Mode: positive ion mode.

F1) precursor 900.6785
115.0705; 0.06
124.9976; 0.05
146.9805; 0.07
157.1058; 0.06
184.0713; 1.00
310.2245; 0.04
313.2709; 0.03
435.3026; 0.03
441.2864; 0.04
693.6165; 0.05 C47H81O3+
697.4774; 0.04
717.6239; 0.03
735.5509; 0.03
736.5585; 0.04
757.5357; 0.04
840.5835; 0.05
840.6268; 0.07
841.6139; 0.09
842.6011; 0.08 C50H85NO7P+
843.5931; 0.05
843.6504; 0.06
896.6678; 0.05
898.6566; 0.15
900.6853; 0.16 C54H95NO7P+ precursor
ID: A weak lead: PC O-46:8, C54H94NO7P, [M+H]+. A better scan would help confirm this. Elutes at 599 s.

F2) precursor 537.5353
82.0620; 0.05
89.0551; 0.06
121.0719; 0.10
182.1541; 0.05
265.2679; 0.04
281.2906; 0.20
282.2768; 1.00 C18H36NO+
283.2759; 0.11
284.2768; 0.04
285.2825; 0.06
291.1493; 0.07
299.3017; 0.20
300.3073; 0.04
310.3203; 0.05
ID: Tentatively N-[2-(hexadecanoylamino)ethyl]hexadecanamide, CCCCCCCCCCCCCCCC(=O)NCCNC(=O)CCCCCCCCCCCCCCC or a related isomer (C34H68N2O2, [M+H]+). A better scan would help confirm this. Elutes at 600 s.
Possible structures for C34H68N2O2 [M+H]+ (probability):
- N-[2-(hexadecanoylamino)ethyl]hexadecanamide, CCCCCCCCCCCCCCCC(=O)NCCNC(=O)CCCCCCCCCCCCCCC: 0.53
- something else: 0.47

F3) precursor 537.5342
162.0915; 0.06
217.1461; 0.05
234.1321; 0.05
252.1178; 0.04
281.2913; 0.33
282.1355; 0.04
282.2768; 1.00 C18H36NO+
283.2802; 0.39
284.2863; 0.07
285.2637; 0.04
299.3055; 0.25 C18H39N2O+
300.3151; 0.04
310.3046; 0.05
379.1395; 0.07
ID: Tentatively N-[2-(hexadecanoylamino)ethyl]hexadecanamide, CCCCCCCCCCCCCCCC(=O)NCCNC(=O)CCCCCCCCCCCCCCC or a related isomer (C34H68N2O2, [M+H]+). A better scan would help confirm this. Elutes at 601 s.
Possible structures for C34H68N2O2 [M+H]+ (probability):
- N-[2-(hexadecanoylamino)ethyl]hexadecanamide, CCCCCCCCCCCCCCCC(=O)NCCNC(=O)CCCCCCCCCCCCCCC: 0.59
- something else: 0.41

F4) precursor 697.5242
97.1039; 0.10
101.0681; 0.06
135.1132; 0.10
263.2426; 0.07 C15H32N2Na+
266.1441; 0.06
266.2781; 0.07
279.2664; 0.16 C19H35O+
284.2969; 0.05
294.1466; 0.05
307.2766; 0.06
311.2545; 0.08
313.2749; 0.09
337.2712; 1.00
338.2881; 0.06
339.2886; 0.18
364.2581; 0.21
417.2233; 0.05
514.4612; 0.51
515.4579; 0.22
516.4634; 0.12
516.4989; 0.06
544.7340; 0.05
559.4958; 0.11
560.5314; 0.10 C35H71NNaO2+
638.4492; 0.33 C34H66NNaO6P+
639.4552; 0.23
640.4721; 0.11
697.5292; 0.20
ID: Composition C37H75N2NaO6P+; not identified further. Elutes at 603 s.

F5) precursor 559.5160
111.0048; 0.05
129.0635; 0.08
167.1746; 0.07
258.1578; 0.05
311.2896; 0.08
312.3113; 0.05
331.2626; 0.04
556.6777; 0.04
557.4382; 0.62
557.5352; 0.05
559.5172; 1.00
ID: Best ion formula, uncertain: C34H68N2NaO2+. This ion alone may not settle the call. Elutes at 603 s.

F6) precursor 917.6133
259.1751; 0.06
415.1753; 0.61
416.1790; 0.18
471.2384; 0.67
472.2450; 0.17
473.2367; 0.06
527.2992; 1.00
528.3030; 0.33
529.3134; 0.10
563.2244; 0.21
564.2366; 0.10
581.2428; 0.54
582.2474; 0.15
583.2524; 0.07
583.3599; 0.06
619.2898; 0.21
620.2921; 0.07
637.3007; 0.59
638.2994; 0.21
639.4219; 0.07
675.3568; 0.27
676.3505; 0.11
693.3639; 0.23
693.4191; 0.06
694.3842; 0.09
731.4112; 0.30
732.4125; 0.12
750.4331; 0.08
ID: Best ion formula, uncertain: C56H85O10+. A better scan would help confirm this. Elutes at 606 s.

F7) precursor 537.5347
281.2924; 0.18 C18H37N2+
282.2781; 1.00 C18H36NO+
283.2813; 0.14
299.3086; 0.07
300.3097; 0.03
311.3169; 0.03
ID: Tentatively N-[2-(hexadecanoylamino)ethyl]hexadecanamide, CCCCCCCCCCCCCCCC(=O)NCCNC(=O)CCCCCCCCCCCCCCC or a related isomer (C34H68N2O2, [M+H]+). Class: Fatty Acyls. Elutes at 608 s.
Possible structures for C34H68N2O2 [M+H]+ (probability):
- N-[2-(hexadecanoylamino)ethyl]hexadecanamide, CCCCCCCCCCCCCCCC(=O)NCCNC(=O)CCCCCCCCCCCCCCC: 0.68
- something else: 0.32

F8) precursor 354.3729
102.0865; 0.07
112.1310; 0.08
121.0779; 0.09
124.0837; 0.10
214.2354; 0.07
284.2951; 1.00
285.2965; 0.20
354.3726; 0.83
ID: Best ion formula, uncertain: C23H48NO+. Elutes at 611 s.

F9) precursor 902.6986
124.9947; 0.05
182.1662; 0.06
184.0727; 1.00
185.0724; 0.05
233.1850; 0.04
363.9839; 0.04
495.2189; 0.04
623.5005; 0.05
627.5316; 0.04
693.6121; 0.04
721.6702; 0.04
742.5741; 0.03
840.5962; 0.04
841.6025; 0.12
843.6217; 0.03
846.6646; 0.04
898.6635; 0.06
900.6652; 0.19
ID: Best ion formula, uncertain: C54H97NO7P+. Elutes at 621 s.

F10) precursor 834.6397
133.0969; 0.06
146.9799; 0.12
164.0061; 0.06
184.0736; 1.00
185.0807; 0.05 C9H13O4+
219.2145; 0.05
337.2816; 0.07
339.2870; 0.06 C21H39O3+
361.2712; 0.22 C23H37O3+
362.2718; 0.13
374.3695; 0.04
392.3065; 0.04
474.3652; 0.06 C26H53NO4P+
652.5980; 0.07 C44H78NO2+
653.5363; 0.06
654.5528; 0.05
693.6199; 0.07
695.6362; 0.05
697.6713; 0.04
774.5000; 0.05
774.5692; 0.10
775.5332; 0.05
776.5853; 0.08 C46H83NO6P+
777.5545; 0.14
830.7095; 0.06
832.5985; 0.09
832.7001; 0.09
834.6440; 0.10
ID: Best ion formula, uncertain: C49H89NO7P+. A better scan would help confirm this. Elutes at 622 s.

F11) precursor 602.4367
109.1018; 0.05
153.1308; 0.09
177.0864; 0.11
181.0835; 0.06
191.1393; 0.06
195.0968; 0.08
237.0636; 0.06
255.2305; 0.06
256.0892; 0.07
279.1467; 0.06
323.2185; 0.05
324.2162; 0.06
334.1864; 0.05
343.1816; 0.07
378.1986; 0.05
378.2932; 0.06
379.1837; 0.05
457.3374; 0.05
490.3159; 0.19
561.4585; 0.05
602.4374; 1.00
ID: Best ion formula, uncertain: C34H61NNaO6+. A better scan would help confirm this. Elutes at 623 s.

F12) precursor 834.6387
109.1016; 0.08
121.1005; 0.06 C9H13+
146.9789; 0.13
149.1288; 0.07
184.0731; 1.00
185.0745; 0.16
186.0782; 0.08
201.1714; 0.07
361.2760; 0.22 C26H35N+•
362.2705; 0.08
387.3596; 0.08 C27H47O+
389.2999; 0.16
433.3206; 0.06
474.3715; 0.25
650.5834; 0.11
651.5200; 0.10 C42H69NO4+•
653.5443; 0.13
749.4958; 0.06
774.5057; 0.09
774.5757; 0.06 C46H81NO6P+
775.6039; 0.13
776.6541; 0.06
777.5400; 0.14
778.6073; 0.08 C46H85NO6P+
830.6875; 0.13
831.7077; 0.08
832.5958; 0.13
832.7019; 0.07
ID: Best ion formula, uncertain: C49H89NO7P+. Elutes at 628 s.

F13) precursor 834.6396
95.0830; 0.05
145.9926; 0.05
150.1015; 0.06
162.9591; 0.04
184.0726; 1.00
185.0761; 0.12
290.2801; 0.04
299.1986; 0.04
311.1075; 0.04
361.2733; 0.42
362.2831; 0.05 C26H36N+
363.2930; 0.04
389.3059; 0.04
483.3361; 0.04
631.5581; 0.05 C41H75O4+
650.5781; 0.12
651.5253; 0.09 C36H76O7P+
652.6058; 0.05
653.5349; 0.12
693.6217; 0.05
770.4935; 0.04
774.5309; 0.06
774.5923; 0.07
775.5411; 0.04
776.5892; 0.06 C46H83NO6P+
777.5317; 0.05
777.7211; 0.04
830.7299; 0.04
ID: Best ion formula, uncertain: C49H89NO7P+. A better scan would help confirm this. Elutes at 634 s.

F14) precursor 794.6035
146.9817; 0.04
184.0719; 1.00
185.0776; 0.08
265.2527; 0.02
589.5488; 0.06 C39H73O3+
605.5513; 0.04
606.5557; 0.02
611.5357; 0.04
653.5481; 0.03
735.5324; 0.17
736.5378; 0.10
737.5405; 0.04
791.6168; 0.02
792.5876; 0.04
794.6011; 0.18 C46H85NO7P+ precursor
ID: A weak lead: PC O-38:5, C46H84NO7P, [M+H]+. A better scan would help confirm this. Elutes at 642 s.

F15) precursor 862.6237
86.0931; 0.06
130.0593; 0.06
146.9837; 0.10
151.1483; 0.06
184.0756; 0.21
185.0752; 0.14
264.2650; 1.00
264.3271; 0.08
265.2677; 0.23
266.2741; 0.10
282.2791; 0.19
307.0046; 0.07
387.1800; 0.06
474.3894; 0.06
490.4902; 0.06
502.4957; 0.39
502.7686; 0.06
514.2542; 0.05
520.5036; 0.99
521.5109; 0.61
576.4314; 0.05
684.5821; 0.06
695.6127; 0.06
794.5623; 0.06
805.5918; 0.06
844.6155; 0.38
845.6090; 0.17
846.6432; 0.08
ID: Composition C46H88NO13+; not identified further. A better scan would help confirm this. Elutes at 642 s.

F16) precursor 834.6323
112.1206; 0.08
146.9861; 0.12
164.0039; 0.11
173.1341; 0.05
175.1507; 0.06
183.0992; 0.05
184.0726; 1.00
184.1933; 0.06
185.0731; 0.07
203.1849; 0.07
249.2561; 0.05 C18H33+
357.2822; 0.05
361.2722; 0.10 C23H37O3+
362.2869; 0.07
406.2006; 0.05
473.3613; 0.05 C30H49O4+
474.1966; 0.05
474.3829; 0.05
494.2510; 0.05
631.5604; 0.06 C41H75O4+
647.4907; 0.05
650.5698; 0.06
652.6831; 0.05
693.6086; 0.05
773.5374; 0.06
774.5659; 0.07
777.5411; 0.06
778.5574; 0.05
ID: Best ion formula, uncertain: C49H89NO7P+. Class: Glycerophospholipids. A better scan would help confirm this. Elutes at 648 s.

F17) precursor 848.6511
104.1049; 0.02
184.0723; 1.00
185.0749; 0.09
306.1321; 0.02
399.0535; 0.02
663.5544; 0.02
665.6473; 0.03
682.6377; 0.03
785.5361; 0.02
787.5780; 0.02
789.5724; 0.07 C47H82O7P+
789.6149; 0.04
846.6478; 0.02
848.6599; 0.13
ID: C50H91NO7P+; most likely C50H90NO7P as [M+H]+. No structure assigned. Elutes at 655 s.

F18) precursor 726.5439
95.0816; 0.11
111.1191; 0.08
184.0741; 0.59
203.1785; 0.09 C15H23+
239.0930; 0.10
247.2429; 0.08
290.1346; 0.10 C9H25NO7P+
305.3030; 0.08
314.2836; 0.09 C22H36N+
336.1437; 0.30
337.2739; 1.00
338.2755; 0.14
339.2873; 0.67 C21H39O3+
340.2970; 0.08 C24H38N+
361.2719; 0.21 C23H37O3+
390.2731; 0.19 C20H41NO4P+
392.3011; 0.17
452.3438; 0.09
470.3454; 0.11
540.4699; 0.08
541.4772; 0.11
583.5126; 0.11
585.5192; 0.22 C39H69O3+
586.5282; 0.24 C35H73NO3P+
664.4661; 0.09 C38H67NO6P+
665.4636; 0.10
666.5318; 0.12 C40H75O5P+•
682.4852; 0.10 C39H71O7P+•
ID: Best ion formula, uncertain: C41H77NO7P+. Elutes at 659 s.

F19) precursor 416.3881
122.0926; 0.05
150.0912; 0.22 C9H12NO+
151.1024; 0.10
165.1141; 0.05 C10H15NO+•
191.1564; 0.06
192.1400; 0.04
193.1455; 0.04 C12H19NO+•
251.1994; 0.05
389.3737; 0.06 C27H49O+
414.4201; 0.03
416.3887; 1.00 C28H50NO+ precursor
ID: Best ion formula, uncertain: C28H50NO+. Elutes at 659 s.
Possible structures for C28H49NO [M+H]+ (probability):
- Cc1c(N)cc2c(c1C)OC(C)(CCCC(C)CCCC(C)CCCC(C)C)CC2: 0.20
- Cc1cc2c(c(C)c1O)CCC(C)(CCCC(C)CCCC(C)CCCC(C)C)N2: 0.05
- Cc1cc(N)c(C)c2c1OC(C)(CCCC(C)CCCC(C)CCCC(C)C)CC2: 0.04
- something else: 0.71

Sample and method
Species: Homo sapiens
Instrument: maXis
Extract: ethyl acetate and methanol
Clinical group: cystic fibrosis
Material: sputum
Method: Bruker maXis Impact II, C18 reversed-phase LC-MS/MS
Study: Longitudinal CF Sputum Samples
Keywords: Cystic Fibrosis
Repository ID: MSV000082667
